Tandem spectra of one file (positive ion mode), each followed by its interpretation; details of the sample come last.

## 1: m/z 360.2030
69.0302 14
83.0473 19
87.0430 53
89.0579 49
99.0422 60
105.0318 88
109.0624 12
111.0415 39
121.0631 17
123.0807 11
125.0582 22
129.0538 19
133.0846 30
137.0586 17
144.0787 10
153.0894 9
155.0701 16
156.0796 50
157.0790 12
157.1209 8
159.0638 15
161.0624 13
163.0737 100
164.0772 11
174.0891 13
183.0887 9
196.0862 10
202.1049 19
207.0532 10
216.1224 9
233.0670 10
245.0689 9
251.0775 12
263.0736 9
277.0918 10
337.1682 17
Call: Small ions: 89.0579 C4H9O2+, 87.0430 C4H7O2+. Possible markers: 89.0579 (polyethylene glycol unit). Eluted at 211 s.

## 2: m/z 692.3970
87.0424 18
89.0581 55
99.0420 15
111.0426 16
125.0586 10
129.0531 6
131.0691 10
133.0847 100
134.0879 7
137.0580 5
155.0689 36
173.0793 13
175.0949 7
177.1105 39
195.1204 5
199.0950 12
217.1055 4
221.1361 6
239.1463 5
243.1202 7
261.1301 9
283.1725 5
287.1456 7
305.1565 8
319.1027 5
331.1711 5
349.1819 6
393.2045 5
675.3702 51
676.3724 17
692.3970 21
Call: Neutral losses: NH3 to 675.3702. Small ions: 89.0581 C4H9O2+, 87.0424 C4H7O2+. Possible markers: 89.0581 (polyethylene glycol unit). Candidate ion formulas, none certain: C35H59NNaO11+ 0.23; C37H58NO11+ 0.17. Eluted at 206 s.

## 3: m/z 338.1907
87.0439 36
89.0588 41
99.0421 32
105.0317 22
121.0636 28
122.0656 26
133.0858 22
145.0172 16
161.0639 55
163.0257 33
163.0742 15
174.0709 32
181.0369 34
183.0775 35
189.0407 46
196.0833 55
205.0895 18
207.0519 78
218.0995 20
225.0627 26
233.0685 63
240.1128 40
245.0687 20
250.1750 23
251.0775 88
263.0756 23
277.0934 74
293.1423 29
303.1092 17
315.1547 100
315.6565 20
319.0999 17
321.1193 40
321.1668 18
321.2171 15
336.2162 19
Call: Small ions: 89.0588 C4H9O2+, 87.0439 C4H7O2+. Possible markers: 89.0588 (polyethylene glycol unit). Eluted at 207 s.

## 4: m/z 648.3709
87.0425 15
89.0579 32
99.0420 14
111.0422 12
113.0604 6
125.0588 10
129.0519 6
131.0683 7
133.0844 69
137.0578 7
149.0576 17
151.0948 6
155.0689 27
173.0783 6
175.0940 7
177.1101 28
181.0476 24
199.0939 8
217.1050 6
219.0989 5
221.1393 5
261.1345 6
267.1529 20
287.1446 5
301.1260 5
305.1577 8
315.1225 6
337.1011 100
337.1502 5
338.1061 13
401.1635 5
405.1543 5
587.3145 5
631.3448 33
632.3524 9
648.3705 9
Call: Neutral losses: NH3 to 631.3448. Small ions: 89.0579 C4H9O2+, 87.0425 C4H7O2+. Possible markers: 89.0579 (polyethylene glycol unit). Eluted at 203 s.

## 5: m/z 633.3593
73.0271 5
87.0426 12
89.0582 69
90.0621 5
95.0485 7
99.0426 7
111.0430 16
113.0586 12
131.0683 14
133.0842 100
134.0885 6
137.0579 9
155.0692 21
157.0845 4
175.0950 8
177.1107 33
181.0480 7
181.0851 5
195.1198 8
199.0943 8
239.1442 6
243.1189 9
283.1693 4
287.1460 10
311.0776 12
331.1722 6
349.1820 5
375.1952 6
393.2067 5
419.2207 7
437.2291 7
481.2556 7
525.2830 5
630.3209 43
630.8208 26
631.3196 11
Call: Small ions: 89.0582 C4H9O2+, 87.0426 C4H7O2+. Possible markers: 89.0582 (polyethylene glycol unit). Eluted at 232 s.

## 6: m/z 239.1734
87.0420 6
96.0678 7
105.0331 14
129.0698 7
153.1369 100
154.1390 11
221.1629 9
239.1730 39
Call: Candidate ion formulas, none certain: C13H23N2O2+ 0.45. Eluted at 203 s.

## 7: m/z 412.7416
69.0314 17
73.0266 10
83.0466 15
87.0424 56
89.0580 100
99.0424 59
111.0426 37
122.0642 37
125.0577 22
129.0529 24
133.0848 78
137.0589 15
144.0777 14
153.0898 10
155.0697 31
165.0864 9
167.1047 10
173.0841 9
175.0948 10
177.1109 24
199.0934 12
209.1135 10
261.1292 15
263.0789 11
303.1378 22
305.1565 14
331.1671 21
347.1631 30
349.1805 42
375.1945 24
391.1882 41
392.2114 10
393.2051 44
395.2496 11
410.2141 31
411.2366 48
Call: Small ions: 89.0580 C4H9O2+, 87.0424 C4H7O2+, 73.0266 C3H5O2+. Possible markers: 89.0580 (polyethylene glycol unit). Eluted at 218 s.

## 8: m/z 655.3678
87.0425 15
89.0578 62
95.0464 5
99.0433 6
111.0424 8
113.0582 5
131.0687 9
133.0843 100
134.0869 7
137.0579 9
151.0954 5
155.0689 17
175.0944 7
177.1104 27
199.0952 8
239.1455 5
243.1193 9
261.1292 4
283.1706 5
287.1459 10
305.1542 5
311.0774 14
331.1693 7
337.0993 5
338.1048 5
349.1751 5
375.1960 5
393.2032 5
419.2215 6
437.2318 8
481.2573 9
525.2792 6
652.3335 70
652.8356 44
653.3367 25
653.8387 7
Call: Small ions: 89.0578 C4H9O2+, 87.0425 C4H7O2+. Possible markers: 89.0578 (polyethylene glycol unit). Eluted at 234 s.

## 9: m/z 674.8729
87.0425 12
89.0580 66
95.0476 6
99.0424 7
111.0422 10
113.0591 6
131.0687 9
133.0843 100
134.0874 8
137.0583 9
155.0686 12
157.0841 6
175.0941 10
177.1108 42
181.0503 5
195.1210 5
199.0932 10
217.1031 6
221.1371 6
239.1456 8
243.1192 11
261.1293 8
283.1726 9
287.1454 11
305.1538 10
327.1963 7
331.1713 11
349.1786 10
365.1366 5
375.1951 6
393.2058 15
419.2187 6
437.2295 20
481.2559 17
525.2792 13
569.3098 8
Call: Small ions: 89.0580 C4H9O2+, 87.0425 C4H7O2+. Possible markers: 89.0580 (polyethylene glycol unit). Eluted at 236 s.

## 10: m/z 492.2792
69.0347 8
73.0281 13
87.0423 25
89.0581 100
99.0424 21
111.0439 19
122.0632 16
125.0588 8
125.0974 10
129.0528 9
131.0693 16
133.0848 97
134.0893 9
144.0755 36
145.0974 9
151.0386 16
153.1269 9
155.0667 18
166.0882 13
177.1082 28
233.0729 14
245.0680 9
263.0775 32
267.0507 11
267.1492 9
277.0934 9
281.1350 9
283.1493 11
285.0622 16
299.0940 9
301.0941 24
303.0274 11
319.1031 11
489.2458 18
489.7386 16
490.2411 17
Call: Small ions: 89.0581 C4H9O2+, 87.0423 C4H7O2+, 73.0281 C3H5O2+. Possible markers: 89.0581 (polyethylene glycol unit). Eluted at 230 s.

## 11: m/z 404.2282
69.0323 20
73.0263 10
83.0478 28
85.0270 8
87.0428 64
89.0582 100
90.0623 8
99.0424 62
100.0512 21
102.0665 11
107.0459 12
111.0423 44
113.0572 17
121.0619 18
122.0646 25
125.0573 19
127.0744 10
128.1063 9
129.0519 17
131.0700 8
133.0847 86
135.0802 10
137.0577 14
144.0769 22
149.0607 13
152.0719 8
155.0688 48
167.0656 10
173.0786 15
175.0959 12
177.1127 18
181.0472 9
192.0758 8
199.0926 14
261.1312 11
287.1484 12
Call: Small ions: 89.0582 C4H9O2+, 87.0428 C4H7O2+. Possible markers: 89.0582 (polyethylene glycol unit). Eluted at 217 s.

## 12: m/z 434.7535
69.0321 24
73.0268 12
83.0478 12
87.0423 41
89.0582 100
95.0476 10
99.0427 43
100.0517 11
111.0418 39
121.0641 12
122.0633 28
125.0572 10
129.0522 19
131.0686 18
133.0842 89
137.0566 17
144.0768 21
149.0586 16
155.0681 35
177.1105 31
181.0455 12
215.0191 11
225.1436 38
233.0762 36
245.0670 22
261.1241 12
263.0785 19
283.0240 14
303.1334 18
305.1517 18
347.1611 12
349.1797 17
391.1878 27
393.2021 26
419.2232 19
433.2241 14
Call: Small ions: 89.0582 C4H9O2+, 87.0423 C4H7O2+, 73.0268 C3H5O2+. Possible markers: 89.0582 (polyethylene glycol unit). Eluted at 221 s.

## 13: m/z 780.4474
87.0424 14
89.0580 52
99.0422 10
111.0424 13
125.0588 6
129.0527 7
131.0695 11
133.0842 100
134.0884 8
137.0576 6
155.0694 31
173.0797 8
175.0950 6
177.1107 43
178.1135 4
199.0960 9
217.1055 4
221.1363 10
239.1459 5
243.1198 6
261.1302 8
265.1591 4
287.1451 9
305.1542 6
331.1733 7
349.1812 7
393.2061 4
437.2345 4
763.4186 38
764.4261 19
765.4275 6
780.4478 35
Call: Neutral losses: NH3 to 763.4186. Small ions: 89.0580 C4H9O2+, 87.0424 C4H7O2+. Possible markers: 89.0580 (polyethylene glycol unit). Eluted at 215 s.

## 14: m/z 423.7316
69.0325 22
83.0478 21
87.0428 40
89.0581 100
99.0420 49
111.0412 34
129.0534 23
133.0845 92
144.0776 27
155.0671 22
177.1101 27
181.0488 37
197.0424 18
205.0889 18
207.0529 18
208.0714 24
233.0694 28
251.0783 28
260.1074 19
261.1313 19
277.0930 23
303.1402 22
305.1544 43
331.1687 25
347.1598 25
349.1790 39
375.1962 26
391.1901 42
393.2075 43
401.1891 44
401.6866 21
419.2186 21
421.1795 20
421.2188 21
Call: Small ions: 89.0581 C4H9O2+, 87.0428 C4H7O2+. Possible markers: 89.0581 (polyethylene glycol unit). Eluted at 218 s.

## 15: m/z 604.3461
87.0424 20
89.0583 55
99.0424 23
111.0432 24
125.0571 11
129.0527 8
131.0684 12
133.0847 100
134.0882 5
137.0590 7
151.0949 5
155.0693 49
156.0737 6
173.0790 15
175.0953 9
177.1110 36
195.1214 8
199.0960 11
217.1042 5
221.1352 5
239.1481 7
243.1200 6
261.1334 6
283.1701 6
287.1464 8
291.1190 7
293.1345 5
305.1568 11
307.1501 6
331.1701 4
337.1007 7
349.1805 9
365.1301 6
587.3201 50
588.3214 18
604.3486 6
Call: Neutral losses: NH3 to 587.3201. Small ions: 89.0583 C4H9O2+, 87.0424 C4H7O2+. Possible markers: 89.0583 (polyethylene glycol unit). Candidate ion formulas, none certain: C28H50N3O11+ 0.17; C31H51NNaO9+ 0.15. Eluted at 196 s.

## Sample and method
Organism: Homo sapiens
Acquired on: maXis
Preparation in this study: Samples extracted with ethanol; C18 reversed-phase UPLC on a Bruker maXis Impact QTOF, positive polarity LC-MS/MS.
Clinical group: healthy late preterm infant
Method: C18 RP-UPLC maXis Impact positive mode
Material: feces
Keywords: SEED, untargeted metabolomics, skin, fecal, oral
